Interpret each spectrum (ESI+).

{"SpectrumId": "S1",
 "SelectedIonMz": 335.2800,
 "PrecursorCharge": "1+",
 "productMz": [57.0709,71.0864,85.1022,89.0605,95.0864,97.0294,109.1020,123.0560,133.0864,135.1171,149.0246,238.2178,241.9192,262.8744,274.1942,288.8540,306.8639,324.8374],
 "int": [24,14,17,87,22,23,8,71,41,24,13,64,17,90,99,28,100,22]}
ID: Ion formula probably C18H39O5+. Some main peaks are unassigned, so the spectrum may be mixed. It comes off at 786 s.

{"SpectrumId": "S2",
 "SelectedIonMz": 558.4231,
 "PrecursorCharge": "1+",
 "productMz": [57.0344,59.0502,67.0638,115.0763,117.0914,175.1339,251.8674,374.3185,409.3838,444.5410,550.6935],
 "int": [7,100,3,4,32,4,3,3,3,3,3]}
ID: [M+NH4]+ of C27H56O10, probably PPG (9), CC(O)COC(C)COC(C)COC(C)COC(C)COC(C)COC(C)COC(C)COC(C)CO. This scan alone may not settle the call. Confidence 0.76. It comes off at 779 s.
Structure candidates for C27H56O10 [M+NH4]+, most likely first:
- PPG (9), CC(O)COC(C)COC(C)COC(C)COC(C)COC(C)COC(C)COC(C)COC(C)CO: 0.76
- other: 0.24
Peak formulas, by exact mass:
- 57.0344 C3H5O+
- 59.0502 C3H7O+
- 117.0914 C6H13O2+
- 175.1339 C9H19O3+

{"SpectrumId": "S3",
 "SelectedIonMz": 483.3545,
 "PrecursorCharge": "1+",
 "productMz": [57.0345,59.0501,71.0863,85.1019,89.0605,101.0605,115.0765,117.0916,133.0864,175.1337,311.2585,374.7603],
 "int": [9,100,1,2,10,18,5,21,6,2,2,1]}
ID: [M+H]+ of C24H50O9; best candidate, uncertain: PPG (8), CC(O)COC(C)COC(C)COC(C)COC(C)COC(C)COC(C)COC(C)CO. Confidence 0.58. It comes off at 778 s.
Structure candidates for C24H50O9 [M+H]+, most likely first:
- PPG (8), CC(O)COC(C)COC(C)COC(C)COC(C)COC(C)COC(C)COC(C)CO: 0.58
- other: 0.42
Peak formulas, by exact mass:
- 57.0345 C3H5O+
- 59.0501 C3H7O+
- 89.0605 C4H9O2+
- 101.0605 C5H9O2+
- 115.0765 C6H11O2+
- 117.0916 C6H13O2+
- 133.0864 C6H13O3+

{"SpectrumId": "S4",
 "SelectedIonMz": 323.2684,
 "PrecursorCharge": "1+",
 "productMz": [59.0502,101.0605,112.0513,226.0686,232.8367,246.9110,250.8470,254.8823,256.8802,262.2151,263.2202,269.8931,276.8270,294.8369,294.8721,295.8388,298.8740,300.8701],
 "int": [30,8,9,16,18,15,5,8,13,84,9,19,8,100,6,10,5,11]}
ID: Ion formula probably C17H36N2NaO2+. Some main peaks are unassigned, so the spectrum may be mixed. It comes off at 786 s.

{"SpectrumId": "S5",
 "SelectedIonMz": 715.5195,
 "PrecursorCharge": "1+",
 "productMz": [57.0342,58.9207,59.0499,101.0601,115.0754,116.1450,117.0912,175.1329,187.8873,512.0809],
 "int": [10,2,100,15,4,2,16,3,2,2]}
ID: [M+H]+ of C36H74O13, probably PPG (12), CC(O)COC(C)COC(C)COC(C)COC(C)COC(C)COC(C)COC(C)COC(C)COC(C)COC(C)COC(C)CO. Class: Organooxygen compounds. Confidence 0.90. It comes off at 776 s.
Structure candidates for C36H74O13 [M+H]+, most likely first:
- PPG (12), CC(O)COC(C)COC(C)COC(C)COC(C)COC(C)COC(C)COC(C)COC(C)COC(C)COC(C)COC(C)CO: 0.90
- other: 0.10
Peak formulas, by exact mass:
- 57.0342 C3H5O+
- 59.0499 C3H7O+
- 101.0601 C5H9O2+
- 115.0754 C6H11O2+
- 117.0912 C6H13O2+

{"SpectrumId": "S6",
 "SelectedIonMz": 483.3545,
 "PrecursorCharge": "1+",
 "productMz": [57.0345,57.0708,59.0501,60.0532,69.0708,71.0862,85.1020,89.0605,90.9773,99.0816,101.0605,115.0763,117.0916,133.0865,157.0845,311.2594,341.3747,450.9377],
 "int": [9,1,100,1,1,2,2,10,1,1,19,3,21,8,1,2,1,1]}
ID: [M+H]+ of C24H50O9; a weak lead is PPG (8), CC(O)COC(C)COC(C)COC(C)COC(C)COC(C)COC(C)COC(C)CO or something close to it. This scan alone may not settle the call. Confidence 0.69. It comes off at 783 s.
Structure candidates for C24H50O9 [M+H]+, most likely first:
- PPG (8), CC(O)COC(C)COC(C)COC(C)COC(C)COC(C)COC(C)COC(C)CO: 0.35
- CC(O)COC(C)COC(C)COC(C)COCC(C)OCC(C)OCC(C)OCC(C)O: 0.10
- other: 0.55
Peak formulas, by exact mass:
- 57.0345 C3H5O+
- 59.0501 C3H7O+
- 89.0605 C4H9O2+
- 101.0605 C5H9O2+
- 117.0916 C6H13O2+
- 133.0865 C6H13O3+

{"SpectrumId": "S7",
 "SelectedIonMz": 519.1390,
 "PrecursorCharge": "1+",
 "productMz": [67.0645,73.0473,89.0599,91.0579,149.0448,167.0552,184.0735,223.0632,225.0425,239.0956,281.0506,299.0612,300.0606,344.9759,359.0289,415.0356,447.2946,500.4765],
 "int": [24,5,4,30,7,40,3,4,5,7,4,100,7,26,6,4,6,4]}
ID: Likely siloxane background ion. Confidence 0.95. It comes off at 773 s.

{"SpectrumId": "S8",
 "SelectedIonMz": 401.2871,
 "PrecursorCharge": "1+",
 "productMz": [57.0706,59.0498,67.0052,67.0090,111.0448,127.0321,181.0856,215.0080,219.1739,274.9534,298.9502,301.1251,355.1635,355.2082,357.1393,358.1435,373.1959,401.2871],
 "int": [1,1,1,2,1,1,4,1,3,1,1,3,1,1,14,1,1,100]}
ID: Low-mass fragments fit 59.0498 C3H7O+, 57.0706 C4H9+. It comes off at 775 s.

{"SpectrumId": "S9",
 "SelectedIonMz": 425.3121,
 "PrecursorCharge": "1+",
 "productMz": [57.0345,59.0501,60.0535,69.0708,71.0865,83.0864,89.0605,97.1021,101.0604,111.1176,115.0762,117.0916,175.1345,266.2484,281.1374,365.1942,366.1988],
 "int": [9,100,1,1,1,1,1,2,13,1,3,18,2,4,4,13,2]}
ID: Low-mass fragments fit 117.0916 C6H13O2+, 101.0604 C5H9O2+. It comes off at 778 s.

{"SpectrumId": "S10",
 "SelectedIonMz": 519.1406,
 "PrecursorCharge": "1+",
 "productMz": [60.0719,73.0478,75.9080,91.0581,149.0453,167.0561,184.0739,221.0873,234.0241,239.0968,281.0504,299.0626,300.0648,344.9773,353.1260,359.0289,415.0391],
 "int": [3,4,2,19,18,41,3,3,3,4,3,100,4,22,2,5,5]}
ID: Likely siloxane background ion. Confidence 0.95. It comes off at 786 s.

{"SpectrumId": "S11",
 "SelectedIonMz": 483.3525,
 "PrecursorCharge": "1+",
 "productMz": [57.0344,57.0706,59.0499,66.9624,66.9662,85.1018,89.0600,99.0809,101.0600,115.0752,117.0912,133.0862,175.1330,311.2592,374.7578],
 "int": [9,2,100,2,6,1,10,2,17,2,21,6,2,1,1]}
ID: [M+H]+ of C24H50O9; best candidate, uncertain: PPG (8), CC(O)COC(C)COC(C)COC(C)COC(C)COC(C)COC(C)COC(C)CO. Confidence 0.57. It comes off at 772 s.
Structure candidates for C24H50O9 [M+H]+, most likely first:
- PPG (8), CC(O)COC(C)COC(C)COC(C)COC(C)COC(C)COC(C)COC(C)CO: 0.57
- other: 0.43
Peak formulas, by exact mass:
- 57.0344 C3H5O+
- 59.0499 C3H7O+
- 89.0600 C4H9O2+
- 101.0600 C5H9O2+
- 117.0912 C6H13O2+
- 133.0862 C6H13O3+

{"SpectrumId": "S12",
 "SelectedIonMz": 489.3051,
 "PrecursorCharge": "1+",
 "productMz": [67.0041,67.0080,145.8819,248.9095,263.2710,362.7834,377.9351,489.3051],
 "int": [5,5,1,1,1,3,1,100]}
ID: Ion formula probably C23H46NaO9+. This ion alone may not settle the call. It comes off at 780 s.

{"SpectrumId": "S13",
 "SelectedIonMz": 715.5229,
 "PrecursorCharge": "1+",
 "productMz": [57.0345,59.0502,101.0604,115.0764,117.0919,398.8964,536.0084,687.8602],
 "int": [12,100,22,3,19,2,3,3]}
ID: Low-mass fragments fit 117.0919 C6H13O2+, 101.0604 C5H9O2+. It comes off at 787 s.

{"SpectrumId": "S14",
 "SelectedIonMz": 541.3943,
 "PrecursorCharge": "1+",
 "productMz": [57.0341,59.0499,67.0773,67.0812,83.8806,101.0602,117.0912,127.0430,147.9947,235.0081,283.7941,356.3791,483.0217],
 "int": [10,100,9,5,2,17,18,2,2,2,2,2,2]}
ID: [M+H]+ of C27H56O10, probably PPG (9), CC(O)COC(C)COC(C)COC(C)COC(C)COC(C)COC(C)COC(C)COC(C)CO. Confidence 0.70. It comes off at 776 s.
Structure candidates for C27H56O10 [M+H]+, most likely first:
- PPG (9), CC(O)COC(C)COC(C)COC(C)COC(C)COC(C)COC(C)COC(C)COC(C)CO: 0.70
- other: 0.30
Peak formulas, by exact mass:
- 57.0341 C3H5O+
- 59.0499 C3H7O+
- 101.0602 C5H9O2+
- 117.0912 C6H13O2+

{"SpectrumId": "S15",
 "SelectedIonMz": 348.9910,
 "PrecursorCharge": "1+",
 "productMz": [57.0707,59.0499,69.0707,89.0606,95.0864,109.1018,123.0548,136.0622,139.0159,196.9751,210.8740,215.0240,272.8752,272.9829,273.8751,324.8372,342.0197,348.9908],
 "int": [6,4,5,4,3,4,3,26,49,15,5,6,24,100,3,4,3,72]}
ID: Likely Tris(1-chloro-2-propyl)phosphate, CC(CCl)OP(=O)(OC(C)CCl)OC(C)CCl or a close isomer (C9H18Cl3O4P, [M+Na]+). Confidence 0.80. It comes off at 785 s.
Structure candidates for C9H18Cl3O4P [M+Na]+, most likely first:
- Tris(1-chloro-2-propyl)phosphate, CC(CCl)OP(=O)(OC(C)CCl)OC(C)CCl: 0.47
- Tris(3-chloropropyl) phosphate, O=P(OCCCCl)(OCCCCl)OCCCCl: 0.09
- Tris(2-chloropropyl) phosphate, CC(Cl)COP(=O)(OCC(C)Cl)OCC(C)Cl: 0.06
- bis(1-chloropropan-2-yl) 2-chloropropyl phosphate, CC(Cl)COP(=O)(OC(C)CCl)OC(C)CCl: 0.05
- other: 0.33
Peak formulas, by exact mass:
- 57.0707 C4H9+
- 59.0499 C3H7O+
- 69.0707 C5H9+
- 109.1018 C8H13+
- 348.9908 precursor

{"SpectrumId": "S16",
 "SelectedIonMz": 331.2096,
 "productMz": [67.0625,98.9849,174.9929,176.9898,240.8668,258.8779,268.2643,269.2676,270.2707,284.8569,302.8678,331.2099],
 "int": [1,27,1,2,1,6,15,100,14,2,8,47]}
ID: Ion formula probably C15H32NaO6+. This ion alone may not settle the call. Some main peaks are unassigned, so the spectrum may be mixed. It comes off at 790 s.

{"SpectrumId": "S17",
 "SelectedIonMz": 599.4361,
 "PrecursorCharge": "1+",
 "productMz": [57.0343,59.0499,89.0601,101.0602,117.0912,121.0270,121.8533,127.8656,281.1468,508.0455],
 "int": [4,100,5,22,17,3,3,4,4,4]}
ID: [M+H]+ of C30H62O11; a weak lead is CC(O)COC(C)COC(C)COC(C)COC(C)COCC(C)OCC(C)OCC(C)OCC(C)OCC(C)O or something close to it. Confidence 0.52. It comes off at 775 s.
Structure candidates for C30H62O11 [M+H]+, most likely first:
- PPG (10), CC(O)COC(C)COC(C)COC(C)COC(C)COC(C)COC(C)COC(C)COC(C)COC(C)CO: 0.30
- CC(O)COC(C)COC(C)COC(C)COC(C)COCC(C)OCC(C)OCC(C)OCC(C)OCC(C)O: 0.13
- other: 0.57
Peak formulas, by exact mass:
- 59.0499 C3H7O+
- 89.0601 C4H9O2+
- 101.0602 C5H9O2+
- 117.0912 C6H13O2+

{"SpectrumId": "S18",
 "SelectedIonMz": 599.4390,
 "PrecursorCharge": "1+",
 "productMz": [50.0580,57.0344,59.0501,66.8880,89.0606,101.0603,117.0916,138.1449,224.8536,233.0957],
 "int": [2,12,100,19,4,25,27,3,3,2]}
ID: Low-mass fragments fit 117.0916 C6H13O2+, 101.0603 C5H9O2+. It comes off at 788 s.

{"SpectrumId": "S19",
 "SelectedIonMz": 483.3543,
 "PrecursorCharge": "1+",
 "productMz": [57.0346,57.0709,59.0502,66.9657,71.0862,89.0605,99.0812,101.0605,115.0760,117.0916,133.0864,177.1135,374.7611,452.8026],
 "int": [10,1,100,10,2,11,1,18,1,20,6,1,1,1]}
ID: [M+H]+ of C24H50O9; a weak lead is PPG (8), CC(O)COC(C)COC(C)COC(C)COC(C)COC(C)COC(C)COC(C)CO or something close to it. This scan alone may not settle the call. Confidence 0.53. It comes off at 789 s.
Structure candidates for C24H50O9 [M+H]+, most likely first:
- PPG (8), CC(O)COC(C)COC(C)COC(C)COC(C)COC(C)COC(C)COC(C)CO: 0.27
- CC(O)COC(C)COC(C)COC(C)COCC(C)OCC(C)OCC(C)OCC(C)O: 0.08
- other: 0.65
Peak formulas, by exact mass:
- 57.0346 C3H5O+
- 59.0502 C3H7O+
- 89.0605 C4H9O2+
- 101.0605 C5H9O2+
- 117.0916 C6H13O2+
- 133.0864 C6H13O3+

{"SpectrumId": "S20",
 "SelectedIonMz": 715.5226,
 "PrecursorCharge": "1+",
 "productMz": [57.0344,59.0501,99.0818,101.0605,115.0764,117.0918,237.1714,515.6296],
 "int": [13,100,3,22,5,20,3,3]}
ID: [M+H]+ of C36H74O13, probably PPG (12), CC(O)COC(C)COC(C)COC(C)COC(C)COC(C)COC(C)COC(C)COC(C)COC(C)COC(C)COC(C)CO. Confidence 0.90. It comes off at 782 s.
Structure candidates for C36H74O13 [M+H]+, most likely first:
- PPG (12), CC(O)COC(C)COC(C)COC(C)COC(C)COC(C)COC(C)COC(C)COC(C)COC(C)COC(C)COC(C)CO: 0.90
- other: 0.10
Peak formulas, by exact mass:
- 57.0344 C3H5O+
- 59.0501 C3H7O+
- 101.0605 C5H9O2+
- 115.0764 C6H11O2+
- 117.0918 C6H13O2+

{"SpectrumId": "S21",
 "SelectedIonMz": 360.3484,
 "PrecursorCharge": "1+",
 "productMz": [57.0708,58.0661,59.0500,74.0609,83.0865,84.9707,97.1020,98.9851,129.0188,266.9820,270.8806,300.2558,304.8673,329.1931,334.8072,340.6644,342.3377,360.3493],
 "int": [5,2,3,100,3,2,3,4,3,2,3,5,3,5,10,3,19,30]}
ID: Likely formula C21H45NO3 ([M+H]+, ion C21H46NO3+). Confidence 0.89. It comes off at 783 s.
Peak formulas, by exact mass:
- 57.0708 C4H9+
- 74.0609 C3H8NO+
- 342.3377 C21H44NO2+ loss of H2O
- 360.3493 precursor

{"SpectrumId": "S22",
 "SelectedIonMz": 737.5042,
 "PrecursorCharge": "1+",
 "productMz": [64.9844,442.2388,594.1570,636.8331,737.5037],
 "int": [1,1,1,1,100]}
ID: Ion formula probably C36H74NaO13+. This ion alone may not settle the call. It comes off at 778 s.

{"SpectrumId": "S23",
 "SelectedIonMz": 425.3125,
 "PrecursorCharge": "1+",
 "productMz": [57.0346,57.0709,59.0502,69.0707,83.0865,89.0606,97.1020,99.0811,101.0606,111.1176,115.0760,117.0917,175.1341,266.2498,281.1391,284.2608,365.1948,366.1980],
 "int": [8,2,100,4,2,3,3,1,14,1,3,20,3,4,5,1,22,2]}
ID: [M+H]+ of C21H44O8; best candidate, uncertain: PPG (7), CC(O)COC(C)COC(C)COC(C)COC(C)COC(C)COC(C)CO. This scan alone may not settle the call. Confidence 0.53. It comes off at 789 s.
Structure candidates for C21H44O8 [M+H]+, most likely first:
- PPG (7), CC(O)COC(C)COC(C)COC(C)COC(C)COC(C)COC(C)CO: 0.53
- OCCCOCCCOCCCOCCCOCCCOCCCOCCCO: 0.03
- other: 0.44
Peak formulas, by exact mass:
- 57.0346 C3H5O+
- 59.0502 C3H7O+
- 101.0606 C5H9O2+
- 117.0917 C6H13O2+

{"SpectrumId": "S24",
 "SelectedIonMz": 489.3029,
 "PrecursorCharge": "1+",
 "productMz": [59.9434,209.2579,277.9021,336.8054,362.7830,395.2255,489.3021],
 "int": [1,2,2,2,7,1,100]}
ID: The ion is C23H46NaO9+. This ion alone may not settle the call. It comes off at 775 s.

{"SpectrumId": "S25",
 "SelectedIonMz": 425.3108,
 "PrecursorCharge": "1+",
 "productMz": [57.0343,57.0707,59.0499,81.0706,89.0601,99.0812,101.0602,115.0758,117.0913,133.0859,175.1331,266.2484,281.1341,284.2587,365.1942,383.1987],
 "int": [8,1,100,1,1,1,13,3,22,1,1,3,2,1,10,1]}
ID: [M+H]+ of C21H44O8, probably PPG (7), CC(O)COC(C)COC(C)COC(C)COC(C)COC(C)COC(C)CO. Confidence 0.72. It comes off at 772 s.
Structure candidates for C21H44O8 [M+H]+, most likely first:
- PPG (7), CC(O)COC(C)COC(C)COC(C)COC(C)COC(C)COC(C)CO: 0.72
- other: 0.28
Peak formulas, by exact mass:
- 57.0343 C3H5O+
- 59.0499 C3H7O+
- 101.0602 C5H9O2+
- 117.0913 C6H13O2+

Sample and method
Species: Bathymodiolus gladius
MS platform: Q Exactive
Preparation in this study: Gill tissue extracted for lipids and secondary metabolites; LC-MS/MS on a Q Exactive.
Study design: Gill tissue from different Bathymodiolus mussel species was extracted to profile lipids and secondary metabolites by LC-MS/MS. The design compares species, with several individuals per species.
Material: gill tissue
Project: Bathymodiolus comp
Repository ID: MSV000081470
